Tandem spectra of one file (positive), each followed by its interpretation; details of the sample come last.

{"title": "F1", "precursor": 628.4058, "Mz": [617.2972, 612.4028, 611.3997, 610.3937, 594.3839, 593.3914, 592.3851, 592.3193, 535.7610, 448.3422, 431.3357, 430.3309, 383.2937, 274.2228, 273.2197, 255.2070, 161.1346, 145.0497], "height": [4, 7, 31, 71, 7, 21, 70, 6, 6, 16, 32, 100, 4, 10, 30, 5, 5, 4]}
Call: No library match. No formula scored well. Precursor loses H2O to 610.3937, 2 H2O to 592.3851, C6H12O6 to 448.3422. Observed at 3.8 min.

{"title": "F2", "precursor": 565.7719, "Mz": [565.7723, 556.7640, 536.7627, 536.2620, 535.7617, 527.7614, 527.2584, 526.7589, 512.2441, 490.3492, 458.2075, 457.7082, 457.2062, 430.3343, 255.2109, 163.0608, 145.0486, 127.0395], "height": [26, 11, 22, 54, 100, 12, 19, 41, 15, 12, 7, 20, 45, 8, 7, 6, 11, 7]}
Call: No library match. No formula scored well. Precursor loses CH2O to 535.7617. Low-mass fragments fit 127.0395 C6H7O3+. Observed at 4.2 min.

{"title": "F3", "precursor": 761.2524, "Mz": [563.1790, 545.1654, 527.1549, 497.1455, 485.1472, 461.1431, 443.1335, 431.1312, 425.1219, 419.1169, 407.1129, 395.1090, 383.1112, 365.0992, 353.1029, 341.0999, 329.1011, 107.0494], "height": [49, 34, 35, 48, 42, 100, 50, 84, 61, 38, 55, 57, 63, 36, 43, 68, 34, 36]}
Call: C33H45O20+; most likely C33H44O20 as [M+H]+. No structure assigned. Observed at 3.4 min.

{"title": "F4", "precursor": 701.1498, "Mz": [701.1483, 541.1133, 540.1168, 539.1198, 537.1935, 522.1108, 521.1052, 377.0855, 359.0734, 341.0597, 289.1367, 257.1888, 185.0200, 164.0409, 163.0384, 145.0275], "height": [100, 5, 17, 71, 10, 6, 34, 29, 14, 9, 16, 5, 13, 15, 59, 7], "ion": ["precursor", "C30H21O10+", "", "C27H23O12+", "", "", "C25H22NaO11+", "C18H17O9+", "C16H16NaO8+", "", "", "", "C9H6NaO3+", "", "C9H7O3+", "C9H5O2+"]}
Call: Tentatively 3,4,5-tricaffeoylquinic acid, O=C(C=Cc1ccc(O)c(O)c1)OC1CC(O)(C(=O)O)CC(OC(=O)C=Cc2ccc(O)c(O)c2)C1OC(=O)C=Cc1ccc(O)c(O)c1 (C34H30O15, [M+Na]+). (p = 0.51). Observed at 4.6 min.
Candidates for C34H30O15 [M+Na]+, with the chance of each: 3,4,5-tricaffeoylquinic acid, O=C(C=Cc1ccc(O)c(O)c1)OC1CC(O)(C(=O)O)CC(OC(=O)C=Cc2ccc(O)c(O)c2)C1OC(=O)C=Cc1ccc(O)c(O)c1 0.51; 1,3,5-Tricaffeoylquinic acid, O=C(C=Cc1ccc(O)c(O)c1)OC1CC(OC(=O)C=Cc2ccc(O)c(O)c2)(C(=O)O)CC(OC(=O)C=Cc2ccc(O)c(O)c2)C1O 0.11; O=C(C=Cc1ccc(O)c(O)c1)OC1CC(OC(=O)C=Cc2ccc(O)c(O)c2)(C(=O)O)CC(O)C1OC(=O)C=Cc1ccc(O)c(O)c1 0.05; O=C(C=Cc1ccc(O)c(O)c1)OC1CCC(O)(C(=O)O)C(OC(=O)C=Cc2ccc(O)c(O)c2)C1OC(=O)C=Cc1ccc(O)c(O)c1 0.05; none of these 0.28

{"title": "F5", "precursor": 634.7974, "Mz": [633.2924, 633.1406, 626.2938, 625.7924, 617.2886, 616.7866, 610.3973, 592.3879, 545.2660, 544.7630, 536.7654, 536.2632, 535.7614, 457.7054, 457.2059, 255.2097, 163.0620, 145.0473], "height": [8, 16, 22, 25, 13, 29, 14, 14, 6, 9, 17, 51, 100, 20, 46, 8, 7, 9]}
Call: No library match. No formula scored well. Precursor loses H2O to 616.7866. Observed at 3.8 min.

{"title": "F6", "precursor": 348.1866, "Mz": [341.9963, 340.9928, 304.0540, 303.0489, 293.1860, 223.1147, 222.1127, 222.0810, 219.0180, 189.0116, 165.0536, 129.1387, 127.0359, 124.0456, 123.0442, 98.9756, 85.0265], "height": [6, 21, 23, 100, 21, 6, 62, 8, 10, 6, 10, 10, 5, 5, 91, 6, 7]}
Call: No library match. No formula scored well. Low-mass fragments fit 129.1387 C7H17N2+, 123.0442 C7H7O2+. Observed at 3.7 min.

{"title": "F7", "precursor": 599.1970, "Mz": [497.1441, 479.1352, 461.1283, 449.1230, 431.1292, 419.1133, 407.1121, 395.1125, 383.1128, 365.1015, 353.1023, 341.1019, 329.1022, 301.0703, 277.0703, 259.0598, 235.0599, 107.0494], "height": [36, 36, 36, 38, 55, 65, 63, 95, 66, 49, 70, 53, 45, 35, 28, 36, 33, 100], "ion": ["C26H25O10+", "", "C19H25O13+", "C25H21O8+", "", "C24H19O7+", "", "", "", "", "", "C19H17O6+", "C18H17O6+", "C16H13O6+", "C14H13O6+", "C14H11O5+", "C12H11O5+", "C7H7O+ hydroxybenzyl"]}
Call: Likely Phloretin + C-Hex, C-Hex, O=C(CCc1ccc(O)cc1)c1c(O)c(C2OC(CO)C(O)C(O)C2O)c(O)c(C2OC(CO)C(O)C(O)C2O)c1O (C27H34O15, [M+H]+). (p = 0.76). Observed at 3.8 min.
Candidates for C27H34O15 [M+H]+, with the chance of each: Phloretin + C-Hex, C-Hex, O=C(CCc1ccc(O)cc1)c1c(O)c(C2OC(CO)C(O)C(O)C2O)c(O)c(C2OC(CO)C(O)C(O)C2O)c1O 0.76; O=C(CCc1cc(C2OC(CO)C(O)C(O)C2O)c(O)c(C2OC(CO)C(O)C(O)C2O)c1)c1c(O)cc(O)cc1O 0.04; none of these 0.20

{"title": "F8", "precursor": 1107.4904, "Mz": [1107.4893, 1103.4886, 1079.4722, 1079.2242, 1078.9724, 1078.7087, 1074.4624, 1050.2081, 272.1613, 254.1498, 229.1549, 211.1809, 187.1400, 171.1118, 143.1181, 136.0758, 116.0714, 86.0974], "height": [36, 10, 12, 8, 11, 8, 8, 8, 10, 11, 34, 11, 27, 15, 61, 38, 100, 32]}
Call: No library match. No formula scored well. Low-mass fragments fit 143.1181 C7H15N2O+, 136.0758 C8H10NO+. Commonly read as 136.0758 (tyrosine immonium), though other structures fit. Observed at 5.3 min.

{"title": "F9", "precursor": 411.1131, "Mz": [249.0621, 231.0503, 213.0356, 189.0382, 160.0361, 159.0282, 147.0323, 145.0490, 129.0179, 127.0389, 127.0184, 109.0284, 105.0180, 99.0445, 97.0296, 87.0081, 85.0298, 81.0341], "height": [11, 30, 6, 14, 8, 35, 6, 45, 6, 100, 8, 25, 36, 15, 29, 31, 33, 11], "ion": ["", "C9H11O7+", "", "", "", "C6H7O5+", "", "C6H9O4+", "C5H5O4+", "C6H7O3+", "", "C6H5O2+", "C3H5O4+", "C5H7O2+", "", "C3H3O3+", "", "C5H5O+"]}
Call: Ion formula probably C15H23O13+. (p = 0.80). Observed at 3.6 min.
Candidates for C15H24O14 [M+H-H2O]+, with the chance of each: O=C(O)CC(=O)OCC1OC(OC2C(CO)OC(O)C(O)C2O)C(O)C(O)C1O (in silico) 0.11; O=C(O)CC(=O)OCC1OC(OCC2OC(O)C(O)C(O)C2O)C(O)C(O)C1O (in silico) 0.06; none of these 0.83

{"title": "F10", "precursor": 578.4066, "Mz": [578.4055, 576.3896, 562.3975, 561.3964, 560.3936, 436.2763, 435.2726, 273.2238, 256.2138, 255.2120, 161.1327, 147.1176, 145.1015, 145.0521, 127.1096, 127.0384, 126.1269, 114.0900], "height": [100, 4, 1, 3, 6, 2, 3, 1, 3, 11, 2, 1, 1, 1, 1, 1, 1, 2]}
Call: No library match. No formula scored well. Low-mass fragments fit 161.1327 C12H17+, 145.1015 C11H13+. Observed at 4.5 min.

{"title": "F11", "precursor": 639.2352, "Mz": [636.4103, 577.3887, 576.3934, 547.3697, 505.1660, 504.1631, 486.1543, 435.2730, 352.0908, 351.0859, 325.1086, 323.0854, 310.1086, 308.0677, 255.2150, 177.0564, 162.0571, 137.0589], "height": [12, 12, 21, 6, 8, 20, 10, 6, 22, 100, 9, 6, 5, 10, 5, 11, 6, 5], "ion": ["", "", "", "", "", "C28H26NO8+", "C28H24NO7+", "", "", "C20H15O6+", "", "", "", "", "", "C13H7N+•", "", "C8H9O2+"]}
Call: Ion formula probably C36H35N2O9+. Another ion of the same compound would help confirm this. (p = 0.59). Observed at 4.6 min.

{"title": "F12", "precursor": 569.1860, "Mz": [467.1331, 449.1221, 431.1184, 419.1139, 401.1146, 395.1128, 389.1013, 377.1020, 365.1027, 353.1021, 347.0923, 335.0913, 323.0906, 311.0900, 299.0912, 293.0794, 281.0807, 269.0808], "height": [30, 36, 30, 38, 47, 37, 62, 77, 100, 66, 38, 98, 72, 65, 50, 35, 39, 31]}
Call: C26H33O14+; most likely C26H32O14 as [M+H]+. No structure assigned. Much of the strong signal is not assigned to this ion. Observed at 4.0 min.

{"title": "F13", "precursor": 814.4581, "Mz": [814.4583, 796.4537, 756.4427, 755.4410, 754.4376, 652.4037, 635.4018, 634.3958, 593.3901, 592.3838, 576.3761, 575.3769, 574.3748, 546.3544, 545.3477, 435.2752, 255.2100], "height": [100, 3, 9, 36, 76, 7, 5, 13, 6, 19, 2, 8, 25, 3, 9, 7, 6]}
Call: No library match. No formula scored well. Precursor loses C2H4O2 to 754.4376, C6H12O6 to 634.3958. Observed at 4.1 min.

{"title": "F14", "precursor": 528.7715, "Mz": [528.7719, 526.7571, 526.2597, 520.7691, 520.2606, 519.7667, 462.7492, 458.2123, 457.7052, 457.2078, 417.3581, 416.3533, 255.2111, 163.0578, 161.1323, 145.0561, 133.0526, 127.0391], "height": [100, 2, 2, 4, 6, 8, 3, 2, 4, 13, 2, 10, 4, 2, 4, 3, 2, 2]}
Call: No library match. No formula scored well. Low-mass fragments fit 161.1323 C12H17+, 127.0391 C6H7O3+. Observed at 4.5 min.

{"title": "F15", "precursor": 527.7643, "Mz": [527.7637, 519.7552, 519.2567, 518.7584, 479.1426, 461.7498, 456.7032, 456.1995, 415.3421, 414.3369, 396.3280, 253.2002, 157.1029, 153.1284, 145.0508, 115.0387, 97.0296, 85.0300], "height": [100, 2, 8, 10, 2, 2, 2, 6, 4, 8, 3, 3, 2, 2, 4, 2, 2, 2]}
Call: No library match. No formula scored well. Low-mass fragments fit 145.0508 C7H5N4+, 115.0387 C5H7O3+. Observed at 4.5 min.

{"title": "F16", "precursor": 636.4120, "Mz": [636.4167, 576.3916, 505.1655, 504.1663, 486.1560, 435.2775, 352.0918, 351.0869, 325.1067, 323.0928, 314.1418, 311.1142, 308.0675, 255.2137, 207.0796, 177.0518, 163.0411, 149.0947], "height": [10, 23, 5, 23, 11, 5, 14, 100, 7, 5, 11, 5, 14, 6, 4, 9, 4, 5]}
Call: Composition C35H58NO9+; not identified further. This scan alone may not settle the call. Much of the strong signal is not assigned to this ion. Observed at 4.5 min.

{"title": "F17", "precursor": 679.2964, "Mz": [679.3015, 647.2764, 524.2275, 523.2297, 522.2238, 491.1970, 490.1981, 464.2192, 462.2061, 373.1407, 369.1446, 357.1437, 355.1298, 338.1224, 337.1205, 325.1190, 204.0654, 166.0870], "height": [11, 11, 10, 35, 100, 10, 42, 13, 9, 12, 11, 18, 11, 10, 38, 16, 44, 15], "ion": ["precursor", "", "", "", "C28H32N3O7+", "", "", "", "", "C22H19N3O3+•", "C20H21N2O5+", "C19H21N2O5+", "C19H19N2O5+", "", "C22H15N3O+•", "C18H17N2O4+", "C11H10NO3+", "C9H12NO2+"]}
Call: Tentatively Hv-NCC-1, COC(=O)C1C(=O)c2c([nH]c(Cc3[nH]c(C=O)c(C)c3CCO)c2C)C1c1[nH]c(CC2NC(=O)C(C(O)CO)=C2C)c(C)c1CCC(=O)O (C35H42N4O10, [M+H]+). (p = 0.65). Observed at 4.3 min.
Candidates for C35H42N4O10 [M+H]+, with the chance of each: Hv-NCC-1, COC(=O)C1C(=O)c2c([nH]c(Cc3[nH]c(C=O)c(C)c3CCO)c2C)C1c1[nH]c(CC2NC(=O)C(C(O)CO)=C2C)c(C)c1CCC(=O)O 0.65; none of these 0.35

{"title": "F18", "precursor": 592.2657, "Mz": [574.2556, 487.1601, 486.1545, 381.1185, 380.1149, 379.1023, 362.1012, 353.0939, 352.0892, 351.0864, 326.1116, 325.1074, 323.0923, 307.0976, 293.0824, 270.1120], "height": [3, 4, 14, 4, 13, 3, 4, 3, 20, 100, 7, 34, 10, 9, 5, 8], "ion": ["", "", "", "", "", "", "", "", "", "C20H15O6+", "", "C19H17O5+", "C19H15O5+", "", "", "C16H16NO3+"]}
Call: C32H38N3O8+; most likely C32H37N3O8 as [M+H]+. No structure assigned. (p = 0.86). Observed at 3.9 min.
Candidates for C32H37N3O8 [M+H]+, with the chance of each: COc1cc(C2Oc3c(OC)cc(C=CC(=O)NCCCCN)cc3C2C(=O)NCC(O)c2ccc(O)cc2)ccc1O (in silico) 0.13; none of these 0.87

{"title": "F19", "precursor": 772.4476, "Mz": [772.4474, 756.4400, 755.4404, 754.4374, 611.4003, 610.3952, 594.3908, 593.3882, 592.3847, 575.3595, 436.2772, 435.2740, 273.2208, 256.2143, 255.2106], "height": [100, 5, 22, 46, 4, 9, 5, 22, 65, 3, 3, 13, 2, 2, 11], "ion": ["precursor", "", "", "C39H64NO13+ (loss of H2O)", "", "C33H56NO9+", "", "", "C33H54NO8+", "", "", "C25H39O6+", "", "", "C19H27+"]}
Call: C39H66NO14+; most likely C39H65NO14 as [M+H]+. No structure assigned. (p = 0.84). Observed at 3.6 min.

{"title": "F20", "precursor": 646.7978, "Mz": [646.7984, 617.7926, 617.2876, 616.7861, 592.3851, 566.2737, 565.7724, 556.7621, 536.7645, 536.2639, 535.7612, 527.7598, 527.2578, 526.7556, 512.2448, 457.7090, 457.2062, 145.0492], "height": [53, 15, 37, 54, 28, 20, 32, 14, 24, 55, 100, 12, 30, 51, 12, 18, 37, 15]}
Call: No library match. No formula scored well. Precursor loses CH2O to 616.7861. Observed at 4.0 min.

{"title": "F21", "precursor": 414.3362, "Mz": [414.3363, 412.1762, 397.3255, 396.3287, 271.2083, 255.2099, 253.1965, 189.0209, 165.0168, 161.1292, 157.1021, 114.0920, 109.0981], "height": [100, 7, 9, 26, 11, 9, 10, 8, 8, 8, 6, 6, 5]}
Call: Composition C27H44NO2+; not identified further. Observed at 4.5 min.

{"title": "F22", "precursor": 841.3488, "Mz": [680.3022, 679.2987, 648.2756, 647.2716, 627.2443, 523.2294, 522.2225, 491.2016, 490.1982, 465.2205, 464.2175, 357.1433, 337.1182, 325.1185, 315.1357, 204.0654, 166.0867, 163.0396], "height": [23, 59, 29, 61, 22, 27, 93, 34, 100, 14, 43, 13, 43, 23, 15, 15, 20, 42], "ion": ["", "", "", "", "C33H39O12+", "C25H35N2O10+", "C28H32N3O7+", "", "", "", "C26H30N3O5+", "C19H21N2O5+", "C19H17N2O4+", "C18H17N2O4+", "C20H17N3O+•", "C11H10NO3+", "C9H12NO2+", "C9H7O3+"]}
Call: C41H53N4O15+; most likely C41H52N4O15 as [M+H]+. No structure assigned. (p = 0.71). Observed at 4.2 min.
Candidates for C41H52N4O15 [M+H]+, with the chance of each: COC(=O)C1C(=O)c2c([nH]c(Cc3[nH]c(C=O)c(C)c3CCOC3OC(CO)C(O)C(O)C3O)c2C)C1c1[nH]c(CC2NC(=O)C(C(O)CO)=C2C)c(C)c1CCC(=O)O 0.28; none of these 0.72

{"title": "F23", "precursor": 563.2479, "Mz": [563.2482, 539.1064, 520.2385, 519.2558, 477.2502, 475.0603, 365.0586, 348.0422, 347.0441, 329.0325, 315.1909, 311.0219, 295.0589, 274.0832, 273.0760, 154.0166, 153.0186, 147.0431], "height": [19, 5, 5, 12, 6, 5, 19, 6, 25, 19, 6, 8, 13, 11, 100, 5, 11, 7], "ion": ["precursor", "", "", "C26H40NaO9+ (loss of CO2)", "", "", "", "", "", "", "", "", "C17H11O5+", "C15H14O5+•", "C15H13O5+", "", "C7H5O4+", "C9H7O2+"]}
Call: Ion formula probably C27H40NaO11+. Another ion of the same compound would help confirm this. (p = 0.88). Observed at 4.8 min.

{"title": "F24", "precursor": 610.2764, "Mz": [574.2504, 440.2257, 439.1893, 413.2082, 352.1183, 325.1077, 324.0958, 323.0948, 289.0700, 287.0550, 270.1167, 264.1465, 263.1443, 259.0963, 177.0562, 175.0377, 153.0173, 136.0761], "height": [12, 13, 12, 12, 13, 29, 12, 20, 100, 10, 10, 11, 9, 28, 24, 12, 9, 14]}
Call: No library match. No formula scored well. Low-mass fragments fit 136.0761 C8H10NO+. Observed at 3.5 min.

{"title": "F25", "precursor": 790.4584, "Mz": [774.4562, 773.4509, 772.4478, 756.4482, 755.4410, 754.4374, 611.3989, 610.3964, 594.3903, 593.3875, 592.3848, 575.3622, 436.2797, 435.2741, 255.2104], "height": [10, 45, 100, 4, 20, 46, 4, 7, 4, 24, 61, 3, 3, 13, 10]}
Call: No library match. No formula scored well. Precursor loses H2O to 772.4478, 2 H2O to 754.4374. Observed at 3.8 min.

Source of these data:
Source given for the study: food metagenome
Instrument: maXis
Preparation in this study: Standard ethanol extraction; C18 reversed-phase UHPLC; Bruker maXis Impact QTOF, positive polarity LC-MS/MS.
Material: small red cherry tomato
Extract: ethanol
Method: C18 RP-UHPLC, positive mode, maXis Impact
Study: GFOP - Food - Plate20 fruit/veg
